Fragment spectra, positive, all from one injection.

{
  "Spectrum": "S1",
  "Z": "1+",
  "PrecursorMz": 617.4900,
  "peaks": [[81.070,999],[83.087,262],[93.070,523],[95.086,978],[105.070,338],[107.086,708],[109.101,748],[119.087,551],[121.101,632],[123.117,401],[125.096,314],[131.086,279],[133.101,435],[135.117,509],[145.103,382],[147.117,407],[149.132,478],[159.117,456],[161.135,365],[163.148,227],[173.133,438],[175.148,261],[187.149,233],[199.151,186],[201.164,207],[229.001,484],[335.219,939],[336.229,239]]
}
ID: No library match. No formula scored well. Low-mass fragments fit 173.133 C13H17+, 163.148 C12H19+, 149.132 C11H17+, 131.086 C10H11+, 123.117 C9H15+, 109.101 C8H13+, 107.086 C8H11+, 105.070 C8H9+, 95.086 C7H11+, 93.070 C7H9+, 81.070 C6H9+. Eluted at 6.0 min.

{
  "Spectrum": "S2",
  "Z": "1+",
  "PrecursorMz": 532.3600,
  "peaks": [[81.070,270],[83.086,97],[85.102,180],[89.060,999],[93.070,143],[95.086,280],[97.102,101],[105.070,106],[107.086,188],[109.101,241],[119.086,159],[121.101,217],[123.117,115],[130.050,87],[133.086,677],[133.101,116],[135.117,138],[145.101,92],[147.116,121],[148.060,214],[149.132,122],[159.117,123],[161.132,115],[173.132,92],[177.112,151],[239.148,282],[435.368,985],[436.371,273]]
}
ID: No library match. No formula scored well. Low-mass fragments fit 173.132 C13H17+, 161.132 C12H17+, 149.132 C11H17+, 130.050 C5H8NO3+, 123.117 C9H15+, 119.086 C9H11+, 109.101 C8H13+, 107.086 C8H11+, 105.070 C8H9+, 97.102 C7H13+, 95.086 C7H11+, 93.070 C7H9+, 89.060 C4H9O2+, 85.102 C6H13+, 83.086 C6H11+, 81.070 C6H9+. Possible markers: 89.060 (polyethylene glycol unit). Eluted at 5.9 min.

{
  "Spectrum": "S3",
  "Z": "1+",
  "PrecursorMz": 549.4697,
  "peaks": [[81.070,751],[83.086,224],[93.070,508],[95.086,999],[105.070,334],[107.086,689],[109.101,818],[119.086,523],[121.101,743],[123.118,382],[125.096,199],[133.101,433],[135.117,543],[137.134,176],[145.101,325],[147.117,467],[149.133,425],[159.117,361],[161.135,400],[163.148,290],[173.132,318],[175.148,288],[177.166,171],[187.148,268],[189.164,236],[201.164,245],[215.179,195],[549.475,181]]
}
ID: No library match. Formula candidates: C35H65O2S+ 0.56; C38H61O2+ 0.43. If C35H65O2S+: fragments: 215.179 C16H23+, 201.164 C15H21+, 189.164 C14H21+, 187.148 C14H19+, 175.148 C13H19+, 173.132 C13H17+, 163.148 C12H19+, 149.133 C11H17+, 125.096 C8H13O+, 119.086 C9H11+, 109.101 C8H13+, 107.086 C8H11+, 105.070 C8H9+, 95.086 C7H11+, 93.070 C7H9+, 83.086 C6H11+, 81.070 C6H9+. Eluted at 5.9 min.

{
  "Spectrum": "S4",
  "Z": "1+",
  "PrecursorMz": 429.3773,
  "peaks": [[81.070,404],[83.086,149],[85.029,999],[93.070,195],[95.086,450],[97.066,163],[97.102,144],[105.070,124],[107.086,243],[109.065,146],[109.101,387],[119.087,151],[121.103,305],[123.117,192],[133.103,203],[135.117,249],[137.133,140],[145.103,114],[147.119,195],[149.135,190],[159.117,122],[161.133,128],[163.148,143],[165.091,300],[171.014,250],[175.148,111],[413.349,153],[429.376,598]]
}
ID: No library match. No formula scored well. Low-mass fragments fit 163.148 C12H19+, 161.133 C12H17+, 137.133 C10H17+, 123.117 C9H15+, 109.101 C8H13+, 107.086 C8H11+, 105.070 C8H9+, 97.102 C7H13+, 95.086 C7H11+, 93.070 C7H9+, 85.029 C4H5O2+, 83.086 C6H11+, 81.070 C6H9+. Eluted at 5.9 min.

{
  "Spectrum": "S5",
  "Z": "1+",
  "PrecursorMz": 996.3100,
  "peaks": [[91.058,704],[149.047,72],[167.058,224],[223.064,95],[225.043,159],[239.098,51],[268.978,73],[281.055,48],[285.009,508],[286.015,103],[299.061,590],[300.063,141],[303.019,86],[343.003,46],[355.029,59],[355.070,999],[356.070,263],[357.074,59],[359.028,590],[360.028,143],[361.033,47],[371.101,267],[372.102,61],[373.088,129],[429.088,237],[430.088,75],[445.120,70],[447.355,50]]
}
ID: Reads as siloxane background ion. Confidence 0.95. Eluted at 6.1 min.

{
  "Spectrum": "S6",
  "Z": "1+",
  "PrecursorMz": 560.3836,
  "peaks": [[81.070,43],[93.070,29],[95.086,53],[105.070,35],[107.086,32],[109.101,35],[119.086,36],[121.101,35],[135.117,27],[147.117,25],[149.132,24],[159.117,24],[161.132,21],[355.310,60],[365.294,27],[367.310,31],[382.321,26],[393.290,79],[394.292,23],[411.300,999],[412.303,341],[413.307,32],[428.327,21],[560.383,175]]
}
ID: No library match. Formula candidates: C35H50N3O3+ 0.09. Low-mass fragments fit 95.086 C7H11+. Eluted at 6.0 min.

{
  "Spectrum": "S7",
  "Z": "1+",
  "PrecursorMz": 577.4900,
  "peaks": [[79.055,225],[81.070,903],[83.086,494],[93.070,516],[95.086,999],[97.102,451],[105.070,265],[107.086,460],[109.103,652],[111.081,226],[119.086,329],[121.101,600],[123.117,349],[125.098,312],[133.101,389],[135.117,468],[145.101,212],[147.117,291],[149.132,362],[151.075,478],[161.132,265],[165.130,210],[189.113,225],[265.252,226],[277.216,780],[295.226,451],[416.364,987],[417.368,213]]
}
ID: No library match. No formula scored well. Low-mass fragments fit 161.132 C12H17+, 149.132 C11H17+, 123.117 C9H15+, 119.086 C9H11+, 107.086 C8H11+, 105.070 C8H9+, 97.102 C7H13+, 95.086 C7H11+, 93.070 C7H9+, 83.086 C6H11+, 81.070 C6H9+, 79.055 C6H7+. Eluted at 6.1 min.

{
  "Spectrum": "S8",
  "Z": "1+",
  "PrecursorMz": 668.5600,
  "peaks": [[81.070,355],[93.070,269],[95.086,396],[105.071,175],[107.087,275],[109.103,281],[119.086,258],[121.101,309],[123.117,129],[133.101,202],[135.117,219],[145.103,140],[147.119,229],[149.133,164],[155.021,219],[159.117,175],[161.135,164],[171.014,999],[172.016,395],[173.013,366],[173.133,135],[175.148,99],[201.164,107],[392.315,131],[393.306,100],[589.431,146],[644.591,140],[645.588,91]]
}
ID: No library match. No formula scored well. Low-mass fragments fit 173.133 C13H17+, 149.133 C11H17+, 123.117 C9H15+, 119.086 C9H11+, 95.086 C7H11+, 93.070 C7H9+, 81.070 C6H9+. Eluted at 6.1 min.

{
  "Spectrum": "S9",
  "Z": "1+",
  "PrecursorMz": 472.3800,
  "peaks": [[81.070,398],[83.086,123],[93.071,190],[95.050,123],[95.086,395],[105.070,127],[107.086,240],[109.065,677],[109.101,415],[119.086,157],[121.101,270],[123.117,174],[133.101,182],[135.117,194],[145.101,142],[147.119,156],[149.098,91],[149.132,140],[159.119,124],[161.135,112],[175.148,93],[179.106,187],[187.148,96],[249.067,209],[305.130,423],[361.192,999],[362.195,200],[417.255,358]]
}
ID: C30H50NO3+; most likely C30H46O3 as [M+NH4]+. No structure assigned. Confidence 0.82. Eluted at 6.0 min.
Peak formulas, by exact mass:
- 187.148 = C14H19+
- 179.106 = C11H15O2+
- 175.148 = C13H19+
- 149.132 = C11H17+
- 123.117 = C9H15+
- 119.086 = C9H11+
- 109.101 = C8H13+
- 109.065 = C7H9O+
- 107.086 = C8H11+
- 105.070 = C8H9+
- 95.086 = C7H11+
- 95.050 = C6H7O+
- 83.086 = C6H11+
- 81.070 = C6H9+

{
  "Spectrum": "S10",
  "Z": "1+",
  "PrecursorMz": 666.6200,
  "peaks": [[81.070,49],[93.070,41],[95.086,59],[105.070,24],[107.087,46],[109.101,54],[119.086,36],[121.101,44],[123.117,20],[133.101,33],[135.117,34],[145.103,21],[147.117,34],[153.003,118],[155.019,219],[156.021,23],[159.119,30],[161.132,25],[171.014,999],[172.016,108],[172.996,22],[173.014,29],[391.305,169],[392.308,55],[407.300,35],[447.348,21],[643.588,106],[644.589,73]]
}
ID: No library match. No formula scored well. Low-mass fragments fit 109.101 C8H13+, 95.086 C7H11+. Eluted at 6.1 min.

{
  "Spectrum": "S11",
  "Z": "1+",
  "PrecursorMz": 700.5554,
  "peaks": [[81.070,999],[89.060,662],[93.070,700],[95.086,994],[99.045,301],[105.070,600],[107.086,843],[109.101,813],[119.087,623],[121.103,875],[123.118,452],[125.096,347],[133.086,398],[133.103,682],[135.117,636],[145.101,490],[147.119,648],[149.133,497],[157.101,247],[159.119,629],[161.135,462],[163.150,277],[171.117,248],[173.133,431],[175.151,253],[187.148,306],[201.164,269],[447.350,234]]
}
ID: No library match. No formula scored well. Low-mass fragments fit 173.133 C13H17+, 171.117 C13H15+, 157.101 C12H13+, 149.133 C11H17+, 109.101 C8H13+, 107.086 C8H11+, 105.070 C8H9+, 95.086 C7H11+, 93.070 C7H9+, 89.060 C4H9O2+, 81.070 C6H9+. Possible markers: 89.060 (polyethylene glycol unit). Eluted at 5.9 min.

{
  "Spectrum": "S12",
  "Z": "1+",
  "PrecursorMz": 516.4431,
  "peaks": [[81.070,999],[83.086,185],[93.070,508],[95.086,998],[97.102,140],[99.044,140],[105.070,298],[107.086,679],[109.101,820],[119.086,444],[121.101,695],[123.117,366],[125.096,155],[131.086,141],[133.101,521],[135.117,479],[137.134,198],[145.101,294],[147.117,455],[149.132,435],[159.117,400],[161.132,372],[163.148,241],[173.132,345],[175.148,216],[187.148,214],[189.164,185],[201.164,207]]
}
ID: Tentative composition C33H58NO3+. Confidence 0.56. Eluted at 6.0 min.
Peak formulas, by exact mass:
- 201.164 = C15H21+
- 189.164 = C14H21+
- 187.148 = C14H19+
- 175.148 = C13H19+
- 173.132 = C13H17+
- 163.148 = C12H19+
- 161.132 = C12H17+
- 149.132 = C11H17+
- 131.086 = C10H11+
- 125.096 = C8H13O+
- 123.117 = C9H15+
- 119.086 = C9H11+
- 109.101 = C8H13+
- 107.086 = C8H11+
- 105.070 = C8H9+
- 99.044 = C5H7O2+
- 97.102 = C7H13+
- 95.086 = C7H11+
- 93.070 = C7H9+
- 83.086 = C6H11+
- 81.070 = C6H9+

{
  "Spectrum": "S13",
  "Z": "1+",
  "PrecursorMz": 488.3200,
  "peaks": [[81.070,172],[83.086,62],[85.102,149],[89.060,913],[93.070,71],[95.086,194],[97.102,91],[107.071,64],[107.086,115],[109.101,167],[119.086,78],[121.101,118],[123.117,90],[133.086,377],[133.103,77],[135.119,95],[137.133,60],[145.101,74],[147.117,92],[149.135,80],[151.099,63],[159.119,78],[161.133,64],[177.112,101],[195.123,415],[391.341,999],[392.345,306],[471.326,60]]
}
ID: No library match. No formula scored well. Low-mass fragments fit 161.133 C12H17+, 137.133 C10H17+, 123.117 C9H15+, 119.086 C9H11+, 109.101 C8H13+, 107.086 C8H11+, 107.071 C4H11O3+, 97.102 C7H13+, 95.086 C7H11+, 93.070 C7H9+, 89.060 C4H9O2+, 85.102 C6H13+, 83.086 C6H11+, 81.070 C6H9+. Possible markers: 89.060 (polyethylene glycol unit). Eluted at 5.9 min.

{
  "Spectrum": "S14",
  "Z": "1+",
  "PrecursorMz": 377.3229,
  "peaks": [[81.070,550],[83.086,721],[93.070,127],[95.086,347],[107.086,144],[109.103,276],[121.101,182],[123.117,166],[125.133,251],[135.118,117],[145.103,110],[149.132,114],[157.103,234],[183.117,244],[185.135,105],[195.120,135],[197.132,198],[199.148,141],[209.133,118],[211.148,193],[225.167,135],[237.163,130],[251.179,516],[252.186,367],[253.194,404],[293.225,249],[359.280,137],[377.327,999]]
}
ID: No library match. No formula scored well. Low-mass fragments fit 149.132 C11H17+, 125.133 C9H17+, 123.117 C9H15+, 107.086 C8H11+, 95.086 C7H11+, 93.070 C7H9+, 83.086 C6H11+, 81.070 C6H9+. Eluted at 6.0 min.

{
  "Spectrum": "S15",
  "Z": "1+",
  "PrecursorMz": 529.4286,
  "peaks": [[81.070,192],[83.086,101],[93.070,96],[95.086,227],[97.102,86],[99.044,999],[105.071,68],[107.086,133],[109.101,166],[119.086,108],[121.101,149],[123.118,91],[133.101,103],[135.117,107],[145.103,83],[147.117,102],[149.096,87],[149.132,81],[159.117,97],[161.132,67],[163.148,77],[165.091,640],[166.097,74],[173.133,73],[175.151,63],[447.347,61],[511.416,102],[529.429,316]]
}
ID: Tentative composition C30H58NO6+. Eluted at 6.0 min.

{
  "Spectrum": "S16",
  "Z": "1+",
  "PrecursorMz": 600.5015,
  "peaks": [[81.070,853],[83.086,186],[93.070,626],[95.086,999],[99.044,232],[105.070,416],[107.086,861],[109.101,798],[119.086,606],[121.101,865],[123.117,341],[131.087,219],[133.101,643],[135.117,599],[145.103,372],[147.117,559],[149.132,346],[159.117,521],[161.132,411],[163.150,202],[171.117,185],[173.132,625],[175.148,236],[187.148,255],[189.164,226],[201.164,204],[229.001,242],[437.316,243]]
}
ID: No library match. Formula candidates: C38H66NO4+ 0.15. Low-mass fragments fit 173.132 C13H17+, 171.117 C13H15+, 161.132 C12H17+, 149.132 C11H17+, 123.117 C9H15+, 119.086 C9H11+, 109.101 C8H13+, 107.086 C8H11+, 105.070 C8H9+, 95.086 C7H11+, 93.070 C7H9+, 83.086 C6H11+, 81.070 C6H9+. Eluted at 5.9 min.

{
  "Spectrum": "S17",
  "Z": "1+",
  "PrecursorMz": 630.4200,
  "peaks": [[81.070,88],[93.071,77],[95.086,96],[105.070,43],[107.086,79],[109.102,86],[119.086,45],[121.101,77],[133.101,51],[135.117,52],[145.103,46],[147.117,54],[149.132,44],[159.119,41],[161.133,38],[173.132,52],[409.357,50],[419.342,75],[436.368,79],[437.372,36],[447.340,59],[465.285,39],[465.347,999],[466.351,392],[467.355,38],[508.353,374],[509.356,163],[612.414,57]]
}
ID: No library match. No formula scored well. Low-mass fragments fit 173.132 C13H17+, 109.102 C8H13+, 107.086 C8H11+, 95.086 C7H11+, 81.070 C6H9+. Eluted at 6.1 min.

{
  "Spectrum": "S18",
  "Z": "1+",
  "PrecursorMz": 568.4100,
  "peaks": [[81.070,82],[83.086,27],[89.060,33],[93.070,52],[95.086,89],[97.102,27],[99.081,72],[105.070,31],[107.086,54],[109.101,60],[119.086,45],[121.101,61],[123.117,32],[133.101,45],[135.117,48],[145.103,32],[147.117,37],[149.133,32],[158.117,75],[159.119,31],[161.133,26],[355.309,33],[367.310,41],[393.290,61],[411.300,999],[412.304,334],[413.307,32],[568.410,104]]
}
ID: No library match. No formula scored well. Low-mass fragments fit 109.101 C8H13+, 107.086 C8H11+, 95.086 C7H11+, 93.070 C7H9+, 81.070 C6H9+. Eluted at 6.1 min.

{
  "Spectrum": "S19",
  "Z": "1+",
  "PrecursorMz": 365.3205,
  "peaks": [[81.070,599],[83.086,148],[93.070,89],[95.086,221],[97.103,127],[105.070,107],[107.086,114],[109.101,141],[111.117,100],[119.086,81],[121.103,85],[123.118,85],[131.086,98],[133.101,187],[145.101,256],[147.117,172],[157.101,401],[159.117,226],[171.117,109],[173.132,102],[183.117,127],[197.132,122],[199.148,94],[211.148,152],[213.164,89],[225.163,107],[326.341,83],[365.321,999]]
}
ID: C27H41+; most likely C27H44O2 as [M+H-2H2O]+. No structure assigned. Confidence 0.79. Eluted at 6.0 min.
Peak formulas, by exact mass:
- 365.321 = C27H41+ precursor
- 225.163 = C17H21+ (C10H20 lost)
- 213.164 = C16H21+ (C11H20 lost)
- 211.148 = C16H19+ (C11H22 lost)
- 199.148 = C15H19+ (C12H22 lost)
- 197.132 = C15H17+ (C12H24 lost)
- 183.117 = C14H15+ (C13H26 lost)
- 173.132 = C13H17+ (C14H24 lost)
- 171.117 = C13H15+ (C14H26 lost)
- 157.101 = C12H13+
- 131.086 = C10H11+
- 119.086 = C9H11+
- 111.117 = C8H15+
- 109.101 = C8H13+
- 107.086 = C8H11+
- 105.070 = C8H9+
- 95.086 = C7H11+
- 93.070 = C7H9+
- 83.086 = C6H11+
- 81.070 = C6H9+

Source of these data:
Study organism: Homo sapiens
Mass spectrometer: Q Exactive
Preparation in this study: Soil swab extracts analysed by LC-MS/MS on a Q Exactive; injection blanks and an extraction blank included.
Sample metadata: health: post rupture; time: 10 days since placement; setting: pine forest; treatment: corpse decomposition; material: soil beneath corpse left hip
Study: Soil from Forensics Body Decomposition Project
